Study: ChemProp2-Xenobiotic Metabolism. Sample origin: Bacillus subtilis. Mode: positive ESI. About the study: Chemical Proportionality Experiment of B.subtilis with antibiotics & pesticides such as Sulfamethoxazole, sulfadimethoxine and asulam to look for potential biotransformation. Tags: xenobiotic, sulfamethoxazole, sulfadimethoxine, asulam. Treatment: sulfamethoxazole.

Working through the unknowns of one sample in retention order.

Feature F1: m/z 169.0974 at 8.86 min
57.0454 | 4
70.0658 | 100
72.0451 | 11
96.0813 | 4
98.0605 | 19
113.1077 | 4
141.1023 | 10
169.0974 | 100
C8H13N2O2+; most likely C8H12N2O2 as [M+H]+. No structure assigned. Class: Carboxylic acids and derivatives.
Peak formulas, by exact mass: 169.0974 = precursor; 141.1023 = C7H13N2O+ loss of CO; 113.1077 = C6H13N2+ loss of C2O2; 98.0605 = C5H8NO+ loss of C3H5NO; 72.0451 = C3H6NO+ loss of C5H7NO; 70.0658 = C4H8N+ loss of C4H5NO2
Possible structures for C8H12N2O2 [M+H]+ (probability): Cyclo(-Ala-Pro), CC1N=C(O)C2CCCN2C1=O (56%); other (44%)

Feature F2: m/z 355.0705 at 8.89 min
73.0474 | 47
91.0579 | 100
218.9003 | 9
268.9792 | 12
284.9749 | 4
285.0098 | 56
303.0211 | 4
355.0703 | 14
Likely siloxane background ion.

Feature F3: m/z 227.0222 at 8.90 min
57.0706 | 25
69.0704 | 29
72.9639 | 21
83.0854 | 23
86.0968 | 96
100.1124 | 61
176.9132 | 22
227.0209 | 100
Likely inorganic or metal-containing ion. A better scan would help confirm this.

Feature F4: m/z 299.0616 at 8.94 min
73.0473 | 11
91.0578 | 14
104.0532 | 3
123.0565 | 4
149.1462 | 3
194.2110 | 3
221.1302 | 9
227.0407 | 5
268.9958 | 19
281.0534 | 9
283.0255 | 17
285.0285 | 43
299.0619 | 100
Likely metal adduct ion.

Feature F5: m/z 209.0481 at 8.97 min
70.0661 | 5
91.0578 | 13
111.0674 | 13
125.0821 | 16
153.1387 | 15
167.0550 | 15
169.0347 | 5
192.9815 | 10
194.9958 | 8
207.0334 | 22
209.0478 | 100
Likely siloxane background ion. A better scan would help confirm this.

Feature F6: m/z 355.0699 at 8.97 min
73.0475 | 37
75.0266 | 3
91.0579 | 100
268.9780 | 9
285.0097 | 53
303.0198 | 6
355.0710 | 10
Likely siloxane background ion.

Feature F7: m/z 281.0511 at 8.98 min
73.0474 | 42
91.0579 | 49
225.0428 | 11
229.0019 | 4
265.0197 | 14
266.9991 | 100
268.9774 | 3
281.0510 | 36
Likely siloxane background ion.

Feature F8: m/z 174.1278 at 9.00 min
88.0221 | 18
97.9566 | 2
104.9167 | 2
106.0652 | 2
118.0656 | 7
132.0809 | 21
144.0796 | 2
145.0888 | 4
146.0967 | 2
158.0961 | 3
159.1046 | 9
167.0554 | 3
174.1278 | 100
Likely 2,2,4-Trimethyl-1,2-dihydroquinoline, CC1=CC(C)(C)Nc2ccccc21 or a close isomer (C12H15N, [M+H]+).
Peak formulas, by exact mass: 174.1278 = precursor; 159.1046 = C11H13N+•; 158.0961 = C11H12N+ loss of CH4; 146.0967 = C10H12N+ loss of C2H4; 145.0888 = C10H11N+•; 132.0809 = C9H10N+ loss of C3H6; 118.0656 = C8H8N+ loss of C4H8; 106.0652 = C7H8N+ loss of C5H8
Possible structures for C12H15N [M+H]+ (probability): 2,2,4-Trimethyl-1,2-dihydroquinoline, CC1=CC(C)(C)Nc2ccccc21 (41%); other (59%)
